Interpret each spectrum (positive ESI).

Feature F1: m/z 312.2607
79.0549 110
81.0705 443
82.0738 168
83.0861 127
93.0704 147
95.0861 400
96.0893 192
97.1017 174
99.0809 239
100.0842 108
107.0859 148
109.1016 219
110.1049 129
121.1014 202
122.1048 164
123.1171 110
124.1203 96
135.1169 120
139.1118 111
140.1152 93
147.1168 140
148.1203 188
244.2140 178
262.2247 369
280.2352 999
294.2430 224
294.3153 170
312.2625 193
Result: Best ion formula, uncertain: C19H35O3+. The selected precursor is its M+1 isotope peak. tR 9.5 min.

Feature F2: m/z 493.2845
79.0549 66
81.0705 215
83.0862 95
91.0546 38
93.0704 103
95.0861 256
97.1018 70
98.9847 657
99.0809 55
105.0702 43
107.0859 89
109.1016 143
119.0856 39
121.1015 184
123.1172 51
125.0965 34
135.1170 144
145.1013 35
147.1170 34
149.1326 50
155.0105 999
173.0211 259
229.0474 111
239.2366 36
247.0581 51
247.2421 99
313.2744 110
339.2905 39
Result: By mass alone: 149.1326 C11H17+, 135.1170 C10H15+, 123.1172 C9H15+, 121.1015 C9H13+, 109.1016 C8H13+, 107.0859 C8H11+, 99.0809 C6H11O+, 97.1018 C7H13+, 95.0861 C7H11+, 93.0704 C7H9+, 83.0862 C6H11+, 81.0705 C6H9+, 79.0549 C6H7+. tR 9.5 min.

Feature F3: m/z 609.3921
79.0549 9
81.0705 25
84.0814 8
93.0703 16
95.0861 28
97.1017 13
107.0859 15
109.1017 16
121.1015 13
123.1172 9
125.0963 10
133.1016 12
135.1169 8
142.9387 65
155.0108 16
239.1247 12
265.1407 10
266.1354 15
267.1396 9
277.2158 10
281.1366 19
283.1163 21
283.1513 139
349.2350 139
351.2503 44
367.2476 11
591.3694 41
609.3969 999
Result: By mass alone: 135.1169 C10H15+, 133.1016 C10H13+, 125.0963 C8H13O+, 123.1172 C9H15+, 121.1015 C9H13+, 109.1017 C8H13+, 107.0859 C8H11+, 97.1017 C7H13+, 95.0861 C7H11+, 93.0703 C7H9+, 84.0814 C5H10N+, 81.0705 C6H9+, 79.0549 C6H7+. tR 9.5 min.

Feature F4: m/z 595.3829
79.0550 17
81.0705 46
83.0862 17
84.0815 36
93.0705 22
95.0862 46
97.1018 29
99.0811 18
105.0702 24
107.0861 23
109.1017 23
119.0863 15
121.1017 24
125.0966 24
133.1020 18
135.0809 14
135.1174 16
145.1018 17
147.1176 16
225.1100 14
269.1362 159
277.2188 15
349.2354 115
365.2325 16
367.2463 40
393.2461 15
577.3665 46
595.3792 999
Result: By mass alone: 147.1176 C11H15+, 145.1018 C11H13+, 135.1174 C10H15+, 135.0809 C9H11O+, 133.1020 C10H13+, 125.0966 C8H13O+, 121.1017 C9H13+, 119.0863 C9H11+, 109.1017 C8H13+, 107.0861 C8H11+, 105.0702 C8H9+, 99.0811 C6H11O+, 97.1018 C7H13+, 95.0862 C7H11+, 93.0705 C7H9+, 84.0815 C5H10N+, 83.0862 C6H11+, 81.0705 C6H9+, 79.0550 C6H7+. Commonly read as 84.0815 (lysine or pipecolate immonium), though other structures fit. tR 9.5 min.

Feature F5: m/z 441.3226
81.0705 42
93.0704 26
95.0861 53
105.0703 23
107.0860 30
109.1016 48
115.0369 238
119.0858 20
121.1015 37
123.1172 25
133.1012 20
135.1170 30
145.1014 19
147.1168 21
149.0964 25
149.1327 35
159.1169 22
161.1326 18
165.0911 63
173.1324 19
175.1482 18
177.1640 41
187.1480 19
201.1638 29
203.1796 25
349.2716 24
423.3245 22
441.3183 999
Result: By mass alone: 173.1324 C13H17+, 161.1326 C12H17+, 159.1169 C12H15+, 149.1327 C11H17+, 149.0964 C10H13O+, 147.1168 C11H15+, 145.1014 C11H13+, 135.1170 C10H15+, 133.1012 C10H13+, 123.1172 C9H15+, 121.1015 C9H13+, 119.0858 C9H11+, 109.1016 C8H13+, 107.0860 C8H11+, 105.0703 C8H9+, 95.0861 C7H11+, 93.0704 C7H9+, 81.0705 C6H9+. tR 9.5 min.

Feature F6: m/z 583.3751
79.0549 43 C6H7+
81.0706 92 C6H9+
83.0861 38
84.0814 58 C5H10N+
93.0704 65 C7H9+
95.0861 96 C7H11+
97.1019 44 C7H13+
105.0705 47 C8H9+
107.0860 71 C8H11+
109.1016 76 C8H13+
119.0858 51 C9H11+
121.1015 71 C9H13+
125.0962 53 C8H13O+
133.1014 59 C10H13+
135.0807 34
135.1172 55 C10H15+
145.1013 34
146.0602 647 C9H8NO+
147.1173 43 C11H15+
149.0959 36
149.1328 35
159.1168 43 C12H15+
174.0551 408 C10H8NO2+
192.0656 999 C10H10NO3+
277.2157 38
357.2788 153 C24H37O2+
523.4474 36
565.3665 42 C34H49N2O5+ (loss of H2O)
Result: Likely formula C34H47NO6 ([M+NH4]+, ion C34H51N2O6+). tR 9.6 min.
Candidates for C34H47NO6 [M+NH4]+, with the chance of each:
- CC(CCC(=O)O)C1CCC2C3C(O)CC4CC(OC(=O)CC5C(=O)Nc6ccccc65)CCC4(C)C3CCC12C (in silico) (13%)
- CC(CCC(=O)O)C1CCC2C3CC(O)C4CC(OC(=O)CC5C(=O)Nc6ccccc65)CCC4(C)C3CCC12C (in silico) (7%)
- other (80%)

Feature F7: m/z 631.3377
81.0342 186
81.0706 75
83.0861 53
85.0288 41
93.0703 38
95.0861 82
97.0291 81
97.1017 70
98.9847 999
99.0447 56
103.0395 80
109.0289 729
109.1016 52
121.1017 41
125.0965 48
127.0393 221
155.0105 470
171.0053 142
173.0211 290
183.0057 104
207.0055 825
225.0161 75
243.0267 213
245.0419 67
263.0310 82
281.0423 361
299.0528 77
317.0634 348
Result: By mass alone: 127.0393 C6H7O3+, 109.1016 C8H13+, 109.0289 C6H5O2+, 103.0395 C4H7O3+, 99.0447 C5H7O2+, 97.1017 C7H13+, 97.0291 C5H5O2+, 95.0861 C7H11+, 83.0861 C6H11+, 81.0706 C6H9+, 81.0342 C5H5O+. tR 9.6 min.

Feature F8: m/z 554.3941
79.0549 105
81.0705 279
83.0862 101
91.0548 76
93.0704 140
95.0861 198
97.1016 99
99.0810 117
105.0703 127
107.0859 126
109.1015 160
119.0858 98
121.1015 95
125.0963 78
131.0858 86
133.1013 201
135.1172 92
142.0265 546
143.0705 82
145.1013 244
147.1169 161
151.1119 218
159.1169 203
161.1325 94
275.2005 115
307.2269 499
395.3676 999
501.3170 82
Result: Formula candidates: C33H52N3O4+ (100% of fragment height). By mass alone: 161.1325 C12H17+, 159.1169 C12H15+, 147.1169 C11H15+, 145.1013 C11H13+, 135.1172 C10H15+, 133.1013 C10H13+, 131.0858 C10H11+, 125.0963 C8H13O+, 121.1015 C9H13+, 119.0858 C9H11+, 109.1015 C8H13+, 107.0859 C8H11+, 105.0703 C8H9+, 99.0810 C6H11O+, 97.1016 C7H13+, 95.0861 C7H11+, 93.0704 C7H9+, 91.0548 C7H7+, 83.0862 C6H11+, 81.0705 C6H9+, 79.0549 C6H7+. tR 9.6 min.

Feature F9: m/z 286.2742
76.0753 444 C3H10NO+
81.0695 117 C6H9+
83.0851 85 C6H11+
85.1007 88 C6H13+
95.0849 168 C7H11+ (loss of C10H25NO2)
97.1005 70 C7H13+ (loss of C10H23NO2)
109.1016 93 C8H13+ (loss of C9H23NO2)
111.1174 42 C8H15+ (loss of C9H21NO2)
123.1172 66 C9H15+ (loss of C8H21NO2)
125.1319 14
137.1316 20
144.0883 16
151.1473 19
218.1983 24
236.2090 14
268.2635 184 C17H34NO+ (loss of H2O)
268.2991 48
269.2475 627 C17H33O2+ (loss of NH3)
286.2743 999 precursor
Result: [M+H]+ of C17H35NO2; probably Pentadecanoyl Ethanolamide, CCCCCCCCCCCCCCC(=O)NCCO or a near isomer. tR 9.6 min.
Candidates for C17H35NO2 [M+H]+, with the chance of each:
- Pentadecanoyl Ethanolamide, CCCCCCCCCCCCCCC(=O)NCCO (10%)
- other (90%)

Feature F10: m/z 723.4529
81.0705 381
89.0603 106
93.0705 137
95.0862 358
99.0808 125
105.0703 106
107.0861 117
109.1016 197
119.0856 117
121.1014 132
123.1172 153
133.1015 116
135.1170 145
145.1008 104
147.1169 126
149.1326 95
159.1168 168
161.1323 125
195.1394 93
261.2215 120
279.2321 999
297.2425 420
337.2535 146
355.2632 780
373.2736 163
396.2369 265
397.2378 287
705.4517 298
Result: Formula candidates: C36H67O14+ (94% of fragment height). By mass alone: 161.1323 C12H17+, 159.1168 C12H15+, 149.1326 C11H17+, 147.1169 C11H15+, 145.1008 C11H13+, 135.1170 C10H15+, 133.1015 C10H13+, 123.1172 C9H15+, 121.1014 C9H13+, 119.0856 C9H11+, 109.1016 C8H13+, 107.0861 C8H11+, 105.0703 C8H9+, 99.0808 C6H11O+, 95.0862 C7H11+, 93.0705 C7H9+, 89.0603 C4H9O2+, 81.0705 C6H9+. tR 9.6 min.

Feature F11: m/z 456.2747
81.0704 44 C6H9+
83.0861 17 C6H11+
86.0970 18 C5H12N+
93.0705 32 C7H9+
95.0861 55 C7H11+
105.0704 33 C8H9+
107.0859 28 C8H11+
109.1016 37 C8H13+
119.0861 26 C9H11+
121.1014 28 C9H13+
125.0963 22 C8H13O+
133.1015 23 C10H13+
135.0805 20 C9H11O+
135.1170 22 C10H15+
145.1012 21 C11H13+
149.0963 19 C10H13O+
161.1326 20 C12H17+
165.0912 17 C10H13O2+
172.0405 20
173.0245 46
218.0457 205
329.2116 94 C16H34NaO3S+ (loss of C6H9NO2)
348.2525 33
361.2366 97
379.2485 42
388.2435 83
393.2636 127 C21H38NaO5+ (loss of CH5NS)
456.2754 999 precursor
Result: Likely formula C22H43NO5S ([M+Na]+, ion C22H43NNaO5S+). Class: Carboxylic acids and derivatives. A better scan would help confirm this. tR 9.6 min.
Candidates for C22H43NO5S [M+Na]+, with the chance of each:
- CCCCCCCCCCCCCCCC(=O)NC(CSCC(O)CO)C(=O)O (22%)
- other (78%)

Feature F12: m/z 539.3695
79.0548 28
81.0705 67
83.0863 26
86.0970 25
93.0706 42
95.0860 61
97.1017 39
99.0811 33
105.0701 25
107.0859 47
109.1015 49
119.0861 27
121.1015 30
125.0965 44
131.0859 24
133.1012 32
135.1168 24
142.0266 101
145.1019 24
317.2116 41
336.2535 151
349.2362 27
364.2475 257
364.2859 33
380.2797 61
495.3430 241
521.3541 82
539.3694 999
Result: Formula candidates: C29H51N2O7+ (94% of fragment height). By mass alone: 145.1019 C11H13+, 135.1168 C10H15+, 133.1012 C10H13+, 131.0859 C10H11+, 125.0965 C8H13O+, 121.1015 C9H13+, 119.0861 C9H11+, 109.1015 C8H13+, 107.0859 C8H11+, 105.0701 C8H9+, 99.0811 C6H11O+, 97.1017 C7H13+, 95.0860 C7H11+, 93.0706 C7H9+, 86.0970 C5H12N+, 83.0863 C6H11+, 81.0705 C6H9+, 79.0548 C6H7+. tR 9.7 min.

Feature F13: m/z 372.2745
81.0705 131 C6H9+
89.0426 999
93.0704 97 C7H9+
95.0861 125 C7H11+
105.0704 70 C8H9+
109.1017 70 C8H13+
121.1015 144 C9H13+
131.0856 80 C10H11+
133.1015 92 C10H13+
135.1170 126 C10H15+
145.1012 80 C11H13+
147.1167 84 C11H15+
161.0964 75 C11H13O+
163.1119 75 C11H15O+
171.1171 73 C13H15+
175.1119 117 C12H15O+ (loss of C8H23NO4)
189.1274 70 C13H17O+ (loss of C7H21NO4)
193.1224 83 C12H17O2+ (loss of C8H21NO3)
207.1382 79
237.1640 75
255.1745 198 C18H23O+ (loss of C2H15NO4)
273.1851 478 C18H25O2+ (loss of C2H13NO3)
277.2165 127 C18H29O2+ (loss of C2H9NO3)
287.2007 204 C19H27O2+ (loss of CH11NO3)
291.1955 193 C18H27O3+ (loss of C2H11NO2)
305.2113 345 C19H29O3+ (loss of CH9NO2)
323.2217 361 C19H31O4+ (loss of CH7NO)
354.3188 134
Result: Likely formula C20H34O5 ([M+NH4]+, ion C20H38NO5+). tR 9.7 min.

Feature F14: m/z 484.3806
81.0705 172 C6H9+
93.0703 73 C7H9+
95.0860 148 C7H11+
105.0703 47 C8H9+
107.0859 75 C8H11+
109.1016 161 C8H13+
119.0859 56 C9H11+
121.1015 72 C9H13+
123.1171 59 C9H15+
133.1013 39
135.1170 85 C10H15+
137.0963 39
147.1169 58 C11H15+
149.1328 45 C11H17+
151.0753 34
165.0911 999 C10H13O2+
175.0753 91 C11H11O2+
177.0910 52 C11H13O2+
179.1070 41 C11H15O2+
189.0911 83 C12H13O2+
191.1069 59 C12H15O2+
203.1068 79 C13H15O2+
203.1796 66 C15H23+
205.1224 249 C13H17O2+
217.1224 819 C14H17O2+
219.1381 73 C14H19O2+
231.1380 129 C15H19O2+
423.3257 283 C29H43O2+ (loss of C2H7NO)
Result: Best ion formula, uncertain: C31H50NO3+. tR 9.8 min.

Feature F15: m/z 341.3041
75.0448 193 C3H7O2+
79.0549 75 C6H7+
81.0705 653 C6H9+
83.0862 406 C6H11+
93.0371 88
93.0704 111 C7H9+
95.0861 999 C7H11+
97.1017 539 C7H13+
99.0808 111 C6H11O+
107.0859 91 C8H11+
109.1016 604 C8H13+
111.1172 253 C8H15+
119.0859 69 C9H11+
121.1016 98 C9H13+
123.1171 260 C9H15+
125.0964 60 C8H13O+
133.1012 80 C10H13+
135.1169 105 C10H15+
137.1326 124 C10H17+
147.1173 80 C11H15+ (loss of C10H26O3)
161.1328 61 C12H17+ (loss of C9H24O3)
267.2681 263 C18H35O+ (loss of C3H6O2)
291.1952 82
310.3105 256
323.2738 75
323.3501 68
324.3261 111
341.3058 89 precursor
Result: Best ion formula, uncertain: C21H41O3+. This ion alone may not settle the call. tR 9.8 min.

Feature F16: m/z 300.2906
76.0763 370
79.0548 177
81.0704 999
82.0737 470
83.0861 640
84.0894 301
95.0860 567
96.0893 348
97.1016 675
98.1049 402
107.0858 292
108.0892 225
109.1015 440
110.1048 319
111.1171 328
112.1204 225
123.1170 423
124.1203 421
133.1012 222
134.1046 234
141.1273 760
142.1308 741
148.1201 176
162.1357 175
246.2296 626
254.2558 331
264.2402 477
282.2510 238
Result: Ion formula C18H38NO2+; adduct and structure open. tR 9.9 min.

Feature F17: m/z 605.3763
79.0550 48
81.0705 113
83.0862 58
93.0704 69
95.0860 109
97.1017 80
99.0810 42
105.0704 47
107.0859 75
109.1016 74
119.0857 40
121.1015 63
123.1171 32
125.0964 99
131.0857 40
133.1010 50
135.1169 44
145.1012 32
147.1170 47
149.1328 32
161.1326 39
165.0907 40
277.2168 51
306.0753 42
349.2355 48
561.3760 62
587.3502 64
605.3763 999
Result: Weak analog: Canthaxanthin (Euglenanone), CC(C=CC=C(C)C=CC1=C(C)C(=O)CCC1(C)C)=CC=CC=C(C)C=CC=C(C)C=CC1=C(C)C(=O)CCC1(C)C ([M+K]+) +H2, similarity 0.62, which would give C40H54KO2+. By mass alone: 161.1326 C12H17+, 149.1328 C11H17+, 147.1170 C11H15+, 145.1012 C11H13+, 135.1169 C10H15+, 133.1010 C10H13+, 131.0857 C10H11+, 125.0964 C8H13O+, 123.1171 C9H15+, 121.1015 C9H13+, 119.0857 C9H11+, 109.1016 C8H13+, 107.0859 C8H11+, 105.0704 C8H9+, 99.0810 C6H11O+, 97.1017 C7H13+, 95.0860 C7H11+, 93.0704 C7H9+, 83.0862 C6H11+, 81.0705 C6H9+, 79.0550 C6H7+. tR 9.9 min.

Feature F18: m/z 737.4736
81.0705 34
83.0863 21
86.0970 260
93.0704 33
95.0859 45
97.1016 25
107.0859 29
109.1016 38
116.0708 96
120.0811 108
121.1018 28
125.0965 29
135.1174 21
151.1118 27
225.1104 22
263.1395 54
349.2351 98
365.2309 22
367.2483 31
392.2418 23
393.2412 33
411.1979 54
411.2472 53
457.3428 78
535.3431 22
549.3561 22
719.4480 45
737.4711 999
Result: By mass alone: 135.1174 C10H15+, 125.0965 C8H13O+, 121.1018 C9H13+, 120.0811 C8H10N+, 116.0708 C5H10NO2+, 109.1016 C8H13+, 107.0859 C8H11+, 97.1016 C7H13+, 95.0859 C7H11+, 93.0704 C7H9+, 86.0970 C5H12N+, 83.0863 C6H11+, 81.0705 C6H9+. Commonly read as 120.0811 (phenylalanine immonium), 86.0970 (leucine or isoleucine immonium), though other structures fit. tR 10.0 min.

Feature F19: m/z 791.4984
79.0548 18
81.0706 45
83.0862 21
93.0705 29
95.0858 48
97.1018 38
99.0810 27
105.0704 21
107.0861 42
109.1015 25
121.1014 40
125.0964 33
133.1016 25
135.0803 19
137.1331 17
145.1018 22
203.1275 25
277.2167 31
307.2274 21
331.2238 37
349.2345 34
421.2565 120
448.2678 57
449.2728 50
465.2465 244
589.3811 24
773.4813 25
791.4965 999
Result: By mass alone: 145.1018 C11H13+, 137.1331 C10H17+, 133.1016 C10H13+, 125.0964 C8H13O+, 121.1014 C9H13+, 109.1015 C8H13+, 107.0861 C8H11+, 105.0704 C8H9+, 99.0810 C6H11O+, 97.1018 C7H13+, 95.0858 C7H11+, 93.0705 C7H9+, 83.0862 C6H11+, 81.0706 C6H9+, 79.0548 C6H7+. tR 10.1 min.

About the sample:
Species: Mus musculus
Instrument: Q Exactive
Study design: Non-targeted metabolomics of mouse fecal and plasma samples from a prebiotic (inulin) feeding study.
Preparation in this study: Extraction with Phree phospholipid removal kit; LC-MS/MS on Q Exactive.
Extract: Phree phospholipid removal kit
Treatment: inulin prebiotic
Material: feces
Study: Plasma and Fecal Samples
